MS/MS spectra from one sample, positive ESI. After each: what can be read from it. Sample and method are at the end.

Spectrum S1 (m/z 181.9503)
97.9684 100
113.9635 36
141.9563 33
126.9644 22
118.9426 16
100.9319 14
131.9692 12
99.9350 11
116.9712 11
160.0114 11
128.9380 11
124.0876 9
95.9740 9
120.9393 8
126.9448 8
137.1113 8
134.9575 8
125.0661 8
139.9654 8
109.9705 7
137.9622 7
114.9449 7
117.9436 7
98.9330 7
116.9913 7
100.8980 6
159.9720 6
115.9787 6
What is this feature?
Likely inorganic or metal-containing ion. This scan alone may not settle the call. Confidence 0.78. tR 989 s.

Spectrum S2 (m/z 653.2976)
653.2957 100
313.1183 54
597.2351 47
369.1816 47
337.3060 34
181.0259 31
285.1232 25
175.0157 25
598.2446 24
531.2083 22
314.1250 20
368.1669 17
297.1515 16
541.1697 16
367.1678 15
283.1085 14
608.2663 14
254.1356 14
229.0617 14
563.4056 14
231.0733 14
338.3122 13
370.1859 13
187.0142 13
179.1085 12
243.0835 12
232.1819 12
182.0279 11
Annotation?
Precursor loses C4H8 to 597.2351. Tentative formulas, best first: C40H42N2NaO5+ 0.29. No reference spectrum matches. tR 509 s.

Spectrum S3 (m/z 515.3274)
403.2011 100 C23H32O4P+ loss of C8H16
347.1405 50 C19H24O4P+ loss of C12H24
291.0771 35 C15H16O4P+
459.2653 27 C27H40O4P+ loss of C4H8
197.0366 13
348.1425 13
404.2018 11
460.2722 9
198.0405 7
271.1068 6 C13H20O4P+
292.0788 5
405.2052 4
215.0462 4 C9H12O4P+
349.1433 4
385.1894 4
263.9939 4
515.3287 4 C31H48O4P+ precursor
268.8052 4
329.1254 3
145.0578 3
253.0996 3
123.0447 3
306.9520 3
212.2307 3
227.0554 3
233.1612 3
198.0743 3
391.2922 3
What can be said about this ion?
Likely formula C31H47O4P ([M+H]+, ion C31H48O4P+). Confidence 0.86. tR 664 s.
Possible structures for C31H47O4P [M+H]+ (probability): CC(=O)CP(=O)(Oc1ccc(C(C)(C)C)cc1C(C)(C)C)Oc1ccc(C(C)(C)C)cc1C(C)(C)C (in silico), p=0.06 | CC(C)(C)c1cc2c(c(C(C)(C)C)c1)OP(=O)(O)Oc1c(cc(C(C)(C)C)cc1C(C)(C)C)CCC2, p=0.06 | other, p=0.88

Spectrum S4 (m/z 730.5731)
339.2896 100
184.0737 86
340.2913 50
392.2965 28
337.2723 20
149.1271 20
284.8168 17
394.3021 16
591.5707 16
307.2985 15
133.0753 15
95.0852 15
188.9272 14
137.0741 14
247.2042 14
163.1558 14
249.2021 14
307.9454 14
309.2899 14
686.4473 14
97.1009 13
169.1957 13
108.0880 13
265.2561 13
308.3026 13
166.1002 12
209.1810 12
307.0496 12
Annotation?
The ion is C41H81NO7P+. tR 730 s.

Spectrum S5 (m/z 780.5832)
184.0712 100 C5H15NO4P+
389.2988 35
149.1311 15 C11H17+
392.2867 13
721.4776 11
154.1340 8
253.2523 8 C17H33O+
390.3099 8 C21H45NO3P+
146.9787 8
104.1012 8
124.9964 8
305.9864 8
723.4747 7
246.0789 7
599.5327 7
575.4974 7
111.1130 6
321.0526 6
176.1510 6
279.1209 6
560.4789 6 C32H67NO4P+
599.4913 6
639.5475 6 C39H76O4P+ loss of C6H7NO3
134.0991 6
217.1662 6
517.4195 6
637.2523 6
694.0625 6
Which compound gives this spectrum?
Best ion formula, uncertain: C45H83NO7P+. This scan alone may not settle the call. Confidence 0.83. tR 641 s.

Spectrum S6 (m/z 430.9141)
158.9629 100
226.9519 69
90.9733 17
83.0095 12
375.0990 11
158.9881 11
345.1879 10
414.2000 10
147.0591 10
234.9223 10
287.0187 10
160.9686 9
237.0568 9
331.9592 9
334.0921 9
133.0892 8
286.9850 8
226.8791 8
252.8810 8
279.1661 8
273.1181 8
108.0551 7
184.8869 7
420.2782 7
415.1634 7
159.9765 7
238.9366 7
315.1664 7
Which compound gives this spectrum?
Likely inorganic or metal-containing ion. This scan alone may not settle the call. Confidence 0.77. tR 976 s.

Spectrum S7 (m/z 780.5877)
184.0726 100 C5H15NO4P+
361.2748 60
389.3048 58 C25H41O3+
146.9814 34
641.5777 24
307.3007 20 C21H39O+
392.3016 16
420.3174 12
133.0983 11
123.0823 10
330.2747 10
357.1930 10
362.2776 10
364.9548 10
219.1732 10 C15H23O+
524.7646 9
575.5069 9
577.5121 9
393.9787 9
422.3505 9
95.0863 9 C7H11+
322.3453 9 C22H44N+
504.6883 9
97.0637 9 C6H9O+
159.1152 9 C12H15+
174.1030 9
182.8954 9
393.3398 9
What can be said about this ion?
Best ion formula, uncertain: C45H83NO7P+. tR 706 s.

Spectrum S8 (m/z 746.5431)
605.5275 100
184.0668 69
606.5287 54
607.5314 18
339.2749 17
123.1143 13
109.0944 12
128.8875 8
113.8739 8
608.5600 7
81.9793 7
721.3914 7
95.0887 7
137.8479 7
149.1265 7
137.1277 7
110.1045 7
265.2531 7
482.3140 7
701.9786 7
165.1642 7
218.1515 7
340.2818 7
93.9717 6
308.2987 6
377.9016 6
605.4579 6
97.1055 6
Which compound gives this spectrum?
Precursor loses C2H8NO4P to 605.5275. Low-mass fragments fit 165.1642 C12H21+. No formula scored well. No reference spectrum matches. tR 619 s.

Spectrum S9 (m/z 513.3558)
457.2915 100 C28H41O5+ loss of C4H8
401.2271 39
458.2941 16
299.2024 13
513.3552 12 C32H49O5+ precursor
402.2349 11
293.2121 11 C18H29O3+
404.1024 10
134.9644 10
294.0705 10
368.8986 9
403.2521 9
289.0956 9
438.8142 8
148.1169 8
261.0450 8
414.1134 8
199.1478 8 C15H19+
457.3463 8
185.8972 8
374.8238 8
244.0090 7
294.9404 7
346.1541 7
399.7547 7
443.3395 7
380.8901 7
228.9953 7
Identity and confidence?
Best ion formula, uncertain: C32H49O5+. Confidence 0.69. tR 722 s.

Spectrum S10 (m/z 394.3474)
394.3478 100 C28H44N+ precursor
134.0971 19 C9H12N+
323.2578 3
322.2533 3 C23H32N+ loss of C5H12
115.9652 2
135.0969 2
179.0083 2
174.9901 1
324.2726 1
134.1304 1
282.2188 1 C20H28N+ loss of C8H16
173.0141 1
331.1873 1
140.9854 1
315.1214 1
158.9930 1
198.9995 1
107.9666 1
275.1001 1
253.7423 1
151.0077 1
236.1066 1
270.0724 1
276.1561 1
183.0225 1
273.2734 1
297.2934 1
333.9515 1
What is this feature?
[M+H]+ of C28H43N; best candidate, uncertain: DODPA, CC(C)(C)CC(C)(C)c1ccc(Nc2ccc(C(C)(C)CC(C)(C)C)cc2)cc1. Likely class: Benzene and substituted derivatives. Confidence 0.52. tR 736 s.
Possible structures for C28H43N [M+H]+ (probability): DODPA, CC(C)(C)CC(C)(C)c1ccc(Nc2ccc(C(C)(C)CC(C)(C)C)cc2)cc1, p=0.52 | other, p=0.48

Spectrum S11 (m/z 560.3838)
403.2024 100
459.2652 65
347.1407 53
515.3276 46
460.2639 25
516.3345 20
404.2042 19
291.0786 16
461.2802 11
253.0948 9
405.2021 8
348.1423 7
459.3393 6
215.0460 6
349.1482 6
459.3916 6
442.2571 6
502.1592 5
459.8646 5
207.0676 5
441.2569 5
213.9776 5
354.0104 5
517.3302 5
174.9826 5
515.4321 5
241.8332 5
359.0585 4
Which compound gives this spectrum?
Precursor loses C2H7N to 515.3276. Tentative formulas, best first: C35H50N3O3+ 0.09. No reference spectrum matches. tR 663 s.

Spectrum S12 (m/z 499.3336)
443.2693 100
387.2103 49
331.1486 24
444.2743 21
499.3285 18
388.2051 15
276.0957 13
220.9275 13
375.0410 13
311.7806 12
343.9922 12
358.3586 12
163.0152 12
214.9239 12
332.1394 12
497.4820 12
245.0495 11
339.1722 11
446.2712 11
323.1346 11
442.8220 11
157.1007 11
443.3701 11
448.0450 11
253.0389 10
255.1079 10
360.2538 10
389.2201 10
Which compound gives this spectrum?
Precursor loses C4H8 to 443.2693. Low-mass fragments fit 157.1007 C12H13+. No formula scored well. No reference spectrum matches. tR 704 s.

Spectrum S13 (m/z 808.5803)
146.9817 100 C2H5NaO4P+
808.5772 79 C44H84NNaO8P+ precursor
625.5150 74
749.5076 61 C41H75NaO8P+ loss of C3H9N
184.0730 35
603.5329 30
626.5172 29
750.5110 26
604.5367 16
465.2375 8 C23H39NaO6P+
147.9861 7
751.5119 6
627.5239 6
185.0754 5
123.1167 5 C9H15+
263.2350 5
443.2545 4
107.0846 3
605.5393 3
469.2743 3
97.0993 3
111.1188 3
750.6555 3
109.1011 3
164.9909 3
149.1320 3
137.1351 3
207.9965 3
Which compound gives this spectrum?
The ion is C44H84NNaO8P+. Likely class: Glycerophospholipids. Confidence 0.95. tR 609 s.

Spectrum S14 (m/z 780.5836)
184.0741 100
389.3018 33 C25H41O3+
640.5850 16
307.3003 15 C21H39O+
361.2724 13 C23H37O3+
135.1139 12
390.3105 12 C21H45NO3P+
358.3170 12
308.3012 11
95.0854 11 C7H11+
599.4915 11
203.1760 11
146.9834 10 C4H4O4P+
173.1328 10 C13H17+
361.2981 10
235.1659 10
412.1874 10
119.0841 10 C9H11+
127.0748 10 C7H11O2+
255.0602 10 C8H16O7P+
723.4858 10
109.1010 10 C8H13+
147.1168 10 C11H15+
185.0766 10
99.0834 9
107.0840 9 C8H11+
155.1410 9
597.4860 9
Which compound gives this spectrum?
Best ion formula, uncertain: C45H83NO7P+. tR 674 s.

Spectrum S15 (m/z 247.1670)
124.0870 100 C6H10N3+ loss of C6H9N3
148.0868 36 C8H10N3+ loss of C4H9N3
165.1131 11 C8H13N4+ loss of C4H6N2
125.0895 11
107.0603 8 C6H7N2+ loss of C6H12N4
189.1137 6 C10H13N4+ loss of C2H6N2
149.0896 5
What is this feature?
Best ion formula, uncertain: C12H19N6+. Confidence 0.74. tR 976 s.

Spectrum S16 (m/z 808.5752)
184.0714 100
146.9806 50 C2H5NaO4P+
625.5092 43
749.5016 40 C41H75NaO8P+ loss of C3H9N
808.5740 34 C44H84NNaO8P+ precursor
603.5331 15
750.5007 14 C40H74NNaO8P+ loss of C4H10
626.5125 12
123.1135 7
604.5263 7
506.3564 6
469.2631 6
479.2783 6 C23H44O8P+
627.5198 6
179.1048 6
393.8143 6
487.3275 6
412.4269 6
420.2750 5
751.4960 5
124.9992 5
128.1473 5
465.2225 5
185.0661 5
130.8231 5
749.6010 5
139.9013 5
523.2958 5
Identity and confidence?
Best ion formula, uncertain: C44H84NNaO8P+. This ion alone may not settle the call. Confidence 0.69. tR 641 s.

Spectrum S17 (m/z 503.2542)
313.1207 100 C15H22O5P+ loss of C13H18O
283.1067 69 C14H20O4P+
227.0479 56
257.0552 36 C11H14O5P+
175.0150 32 C6H8O4P+
171.1180 30
314.1232 29
133.0632 27 C9H9O+
231.0787 23
228.0455 21
369.1749 18
119.0828 15
124.9993 13 C2H6O4P+
447.1953 13 C24H32O6P+ loss of C4H8
448.1931 12
147.1166 11 C11H15+
129.0713 10
229.0544 9
176.0147 8
145.0625 8
240.0526 8
135.0845 7
141.0688 7 C11H9+
145.9736 7
157.1038 7
151.9462 7
436.3615 7
101.9790 7
Best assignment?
Best ion formula, uncertain: C28H40O6P+. Confidence 0.52. tR 520 s.

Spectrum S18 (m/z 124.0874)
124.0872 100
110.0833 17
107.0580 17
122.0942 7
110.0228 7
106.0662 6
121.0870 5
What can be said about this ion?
Best ion formula, uncertain: C6H10N3+. This scan alone may not settle the call. tR 975 s.

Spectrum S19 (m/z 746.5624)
605.5422 100
606.5475 73
184.0737 43
607.5480 21
341.3012 14 C21H41O3+
265.2488 13
137.1283 11
310.3122 9 C20H40NO+
605.6485 9
603.5306 8 C39H71O4+ loss of C2H10NO4P
247.2337 8
432.3901 8
331.2072 7 C24H27O+
67.0595 7
125.1364 6
267.2678 6 C18H35O+
248.2373 6 C17H30N+
419.2606 6
207.1290 6
503.5865 6
620.0132 6
559.0252 6
209.1278 5 C9H22O3P+
249.2537 5
423.2997 5
669.0297 5
141.1241 5
266.2538 5
What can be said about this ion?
Best ion formula, uncertain: C41H81NO8P+. Likely class: Glycerophospholipids. Confidence 0.86. tR 589 s.

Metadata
Sample origin: Homo sapiens
Acquired on: maXis
This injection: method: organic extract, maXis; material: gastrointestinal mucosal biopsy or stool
Study: Human dataset
